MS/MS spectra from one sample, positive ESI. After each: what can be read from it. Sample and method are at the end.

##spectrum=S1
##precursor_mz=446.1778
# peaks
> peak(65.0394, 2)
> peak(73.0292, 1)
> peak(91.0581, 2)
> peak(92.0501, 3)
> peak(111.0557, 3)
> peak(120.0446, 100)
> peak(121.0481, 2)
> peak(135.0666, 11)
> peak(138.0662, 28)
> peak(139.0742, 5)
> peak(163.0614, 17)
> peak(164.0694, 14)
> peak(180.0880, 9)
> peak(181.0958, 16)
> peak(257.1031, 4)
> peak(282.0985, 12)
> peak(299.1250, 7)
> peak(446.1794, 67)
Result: Likely formula C19H23N7O6 ([M+H]+, ion C19H24N7O6+). Likely class: Carboxylic acids and derivatives. Estimated probability 0.90. Energy setting: 27.5.
Ranked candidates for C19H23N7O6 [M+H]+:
  Tetrahydrofolic acid, Nc1nc2c(c(=O)[nH]1)NC(CNc1ccc(C(=O)NC(CCC(=O)O)C(=O)O)cc1)CN2: 0.49
  NC1=NC2=NCC(CNc3ccc(C(=O)NC(CCC(=O)O)C(=O)O)cc3)NC2C(=O)N1: 0.09
  other: 0.42
Peak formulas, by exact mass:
  446.1794 C19H24N7O6+ precursor
  181.0958 C7H11N5O+•
  180.0880 C7H10N5O+
  164.0694 C7H8N4O+•
  163.0614 C7H7N4O+
  138.0662 C6H8N3O+
  135.0666 C6H7N4+
  120.0446 C7H6NO+

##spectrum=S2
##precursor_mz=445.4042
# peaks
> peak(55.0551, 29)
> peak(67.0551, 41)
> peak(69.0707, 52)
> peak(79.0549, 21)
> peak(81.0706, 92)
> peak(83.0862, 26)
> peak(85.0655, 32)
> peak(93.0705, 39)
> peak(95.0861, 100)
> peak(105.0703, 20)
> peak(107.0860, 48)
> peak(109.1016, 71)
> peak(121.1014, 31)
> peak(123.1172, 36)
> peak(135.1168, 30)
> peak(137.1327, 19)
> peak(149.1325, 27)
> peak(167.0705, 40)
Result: Likely formula C30H52O2 ([M+H]+, ion C30H53O2+). Estimated probability 0.72. Energy setting: 27.5.
Peak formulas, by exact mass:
  149.1325 C11H17+
  137.1327 C10H17+
  135.1168 C10H15+
  123.1172 C9H15+
  121.1014 C9H13+
  109.1016 C8H13+
  107.0860 C8H11+
  105.0703 C8H9+
  95.0861 C7H11+
  93.0705 C7H9+
  85.0655 C5H9O+
  83.0862 C6H11+
  81.0706 C6H9+
  79.0549 C6H7+
  69.0707 C5H9+
  67.0551 C5H7+
  55.0551 C4H7+

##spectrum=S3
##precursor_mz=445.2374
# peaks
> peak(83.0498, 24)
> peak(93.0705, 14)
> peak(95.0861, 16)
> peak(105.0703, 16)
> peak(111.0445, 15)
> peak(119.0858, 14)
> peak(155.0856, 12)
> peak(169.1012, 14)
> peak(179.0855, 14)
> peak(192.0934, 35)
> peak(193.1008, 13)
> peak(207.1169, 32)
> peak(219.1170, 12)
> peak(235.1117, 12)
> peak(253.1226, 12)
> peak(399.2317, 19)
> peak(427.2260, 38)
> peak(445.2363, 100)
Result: Tentative composition C29H33O4+. Estimated probability 0.83. Energy setting: 27.5.
Peak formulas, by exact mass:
  445.2363 C29H33O4+ precursor
  399.2317 C28H31O2+ (loss of CH2O2)
  253.1226 C17H17O2+
  235.1117 C17H15O+
  219.1170 C17H15+
  207.1169 C16H15+
  193.1008 C15H13+
  192.0934 C15H12+•
  179.0855 C14H11+
  169.1012 C13H13+
  155.0856 C12H11+
  119.0858 C9H11+
  111.0445 C6H7O2+
  105.0703 C8H9+
  95.0861 C7H11+
  93.0705 C7H9+
  83.0498 C5H7O+

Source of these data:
Species named by the depositors: Schisandra chinensis
Mass spectrometer: Q Exactive
Dataset: Reference metabolome of Schisandra chinensis, several tissues, redundant spectra removed
